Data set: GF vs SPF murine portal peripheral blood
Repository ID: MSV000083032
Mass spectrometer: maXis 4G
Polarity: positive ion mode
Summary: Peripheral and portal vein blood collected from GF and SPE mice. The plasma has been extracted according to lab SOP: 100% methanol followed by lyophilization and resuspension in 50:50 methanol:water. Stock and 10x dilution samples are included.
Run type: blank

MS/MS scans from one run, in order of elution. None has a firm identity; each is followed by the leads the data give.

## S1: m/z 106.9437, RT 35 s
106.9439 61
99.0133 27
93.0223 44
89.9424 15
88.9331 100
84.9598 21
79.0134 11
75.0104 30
Reads as inorganic or metal-containing ion. A better scan would help confirm this. Estimated probability 0.76.

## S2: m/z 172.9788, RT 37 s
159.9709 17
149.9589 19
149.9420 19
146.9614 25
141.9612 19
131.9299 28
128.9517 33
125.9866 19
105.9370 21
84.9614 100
Reads as inorganic or metal-containing ion. Estimated probability 0.65.

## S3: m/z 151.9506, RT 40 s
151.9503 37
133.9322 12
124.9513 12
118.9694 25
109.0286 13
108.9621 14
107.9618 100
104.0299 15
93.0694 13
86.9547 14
Mass differences fit CO2 to 107.9618. No formula scored well. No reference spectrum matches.

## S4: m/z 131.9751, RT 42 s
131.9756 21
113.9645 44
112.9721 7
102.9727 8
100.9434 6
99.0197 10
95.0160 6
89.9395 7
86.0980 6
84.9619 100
Ion formula probably C3H2NO3S+. Possibly formed in the source. Some main peaks are unassigned, so the spectrum may be mixed.

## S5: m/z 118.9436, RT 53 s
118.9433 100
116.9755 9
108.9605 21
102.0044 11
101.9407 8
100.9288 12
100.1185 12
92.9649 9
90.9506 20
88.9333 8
Reads as inorganic or metal-containing ion. Estimated probability 0.65.

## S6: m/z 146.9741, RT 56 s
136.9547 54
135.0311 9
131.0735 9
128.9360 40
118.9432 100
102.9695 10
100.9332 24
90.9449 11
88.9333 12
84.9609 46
Reads as inorganic or metal-containing ion. Estimated probability 0.80.

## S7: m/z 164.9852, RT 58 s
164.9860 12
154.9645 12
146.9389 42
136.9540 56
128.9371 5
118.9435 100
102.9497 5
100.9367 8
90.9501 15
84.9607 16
Reads as inorganic or metal-containing ion. Estimated probability 0.80.

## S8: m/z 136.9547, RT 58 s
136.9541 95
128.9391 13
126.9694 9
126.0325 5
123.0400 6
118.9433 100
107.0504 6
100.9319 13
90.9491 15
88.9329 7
Reads as inorganic or metal-containing ion. Estimated probability 0.80.

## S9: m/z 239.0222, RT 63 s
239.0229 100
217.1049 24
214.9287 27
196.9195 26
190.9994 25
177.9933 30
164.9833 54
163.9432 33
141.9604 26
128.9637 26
Reads as inorganic or metal-containing ion. Estimated probability 0.65.

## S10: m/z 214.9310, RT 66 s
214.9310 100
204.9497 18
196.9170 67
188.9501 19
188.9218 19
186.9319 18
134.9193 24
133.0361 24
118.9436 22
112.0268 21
Reads as inorganic or metal-containing ion. Estimated probability 0.65.

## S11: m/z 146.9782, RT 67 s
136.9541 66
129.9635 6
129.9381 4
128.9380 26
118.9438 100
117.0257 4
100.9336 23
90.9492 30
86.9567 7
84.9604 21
Reads as inorganic or metal-containing ion. Estimated probability 0.80.

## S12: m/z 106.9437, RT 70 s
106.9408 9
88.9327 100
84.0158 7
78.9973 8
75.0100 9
Reads as inorganic or metal-containing ion. A better scan would help confirm this. Estimated probability 0.78.

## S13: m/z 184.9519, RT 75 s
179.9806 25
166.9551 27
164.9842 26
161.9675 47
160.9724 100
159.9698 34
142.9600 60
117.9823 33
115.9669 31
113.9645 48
Reads as inorganic or metal-containing ion. Estimated probability 0.65.

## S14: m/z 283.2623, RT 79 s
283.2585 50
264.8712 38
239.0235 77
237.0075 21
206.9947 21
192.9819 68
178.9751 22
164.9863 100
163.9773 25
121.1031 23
No formula scored well. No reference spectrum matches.

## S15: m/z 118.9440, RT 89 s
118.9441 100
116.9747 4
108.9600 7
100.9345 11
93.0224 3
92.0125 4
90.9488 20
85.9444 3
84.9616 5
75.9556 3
Reads as inorganic or metal-containing ion. Estimated probability 0.80.

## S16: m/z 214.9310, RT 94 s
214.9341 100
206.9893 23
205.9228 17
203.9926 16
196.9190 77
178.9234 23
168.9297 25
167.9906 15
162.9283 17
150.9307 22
Reads as inorganic or metal-containing ion. Estimated probability 0.65.

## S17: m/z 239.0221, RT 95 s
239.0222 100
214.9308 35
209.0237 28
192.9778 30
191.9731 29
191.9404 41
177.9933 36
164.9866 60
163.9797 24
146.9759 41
Reads as inorganic or metal-containing ion. Estimated probability 0.65.

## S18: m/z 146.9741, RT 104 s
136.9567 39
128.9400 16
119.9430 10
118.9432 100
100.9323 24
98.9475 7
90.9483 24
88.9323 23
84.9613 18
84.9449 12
Reads as inorganic or metal-containing ion. Estimated probability 0.80.

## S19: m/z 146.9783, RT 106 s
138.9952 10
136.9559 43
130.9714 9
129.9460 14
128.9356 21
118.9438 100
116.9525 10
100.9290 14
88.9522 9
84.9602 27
Reads as inorganic or metal-containing ion. Estimated probability 0.65.

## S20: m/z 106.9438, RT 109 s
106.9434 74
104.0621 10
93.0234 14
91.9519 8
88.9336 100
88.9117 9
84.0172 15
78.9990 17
Reads as inorganic or metal-containing ion. Estimated probability 0.80.

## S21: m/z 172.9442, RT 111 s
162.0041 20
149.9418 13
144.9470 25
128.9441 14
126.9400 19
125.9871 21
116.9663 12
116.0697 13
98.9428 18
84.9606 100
Reads as inorganic or metal-containing ion. Estimated probability 0.65.

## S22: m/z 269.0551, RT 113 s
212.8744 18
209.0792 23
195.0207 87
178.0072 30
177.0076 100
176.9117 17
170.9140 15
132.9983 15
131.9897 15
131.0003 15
Ranked ion formulas (unconfirmed): C14H9N2O4+ 0.40. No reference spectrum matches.

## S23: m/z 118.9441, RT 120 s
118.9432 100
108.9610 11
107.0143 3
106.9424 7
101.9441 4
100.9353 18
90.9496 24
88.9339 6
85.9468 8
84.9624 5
Reads as inorganic or metal-containing ion. Estimated probability 0.65.

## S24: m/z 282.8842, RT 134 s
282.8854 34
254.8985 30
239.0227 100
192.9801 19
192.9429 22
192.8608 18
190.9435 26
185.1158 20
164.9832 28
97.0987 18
No formula scored well. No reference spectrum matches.

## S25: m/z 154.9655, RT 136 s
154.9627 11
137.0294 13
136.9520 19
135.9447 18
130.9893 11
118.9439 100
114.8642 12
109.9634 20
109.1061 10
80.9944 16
Reads as inorganic or metal-containing ion. Estimated probability 0.65.

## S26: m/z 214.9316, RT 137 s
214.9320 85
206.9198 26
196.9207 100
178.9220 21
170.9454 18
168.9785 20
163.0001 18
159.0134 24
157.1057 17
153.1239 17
Reads as inorganic or metal-containing ion. Estimated probability 0.65.

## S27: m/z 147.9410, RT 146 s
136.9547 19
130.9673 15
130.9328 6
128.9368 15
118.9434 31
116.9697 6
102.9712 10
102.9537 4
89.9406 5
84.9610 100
Reads as inorganic or metal-containing ion. Estimated probability 0.80.

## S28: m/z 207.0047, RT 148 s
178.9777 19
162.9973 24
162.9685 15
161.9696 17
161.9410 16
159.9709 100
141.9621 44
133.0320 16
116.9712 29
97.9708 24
Reads as inorganic or metal-containing ion. Estimated probability 0.65.

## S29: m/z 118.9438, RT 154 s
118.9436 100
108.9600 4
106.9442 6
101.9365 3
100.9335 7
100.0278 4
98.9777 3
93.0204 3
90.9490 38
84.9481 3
Reads as inorganic or metal-containing ion. Estimated probability 0.80.

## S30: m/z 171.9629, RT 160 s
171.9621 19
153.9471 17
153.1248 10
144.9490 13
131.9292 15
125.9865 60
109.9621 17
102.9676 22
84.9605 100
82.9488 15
Reads as inorganic or metal-containing ion. Estimated probability 0.65.
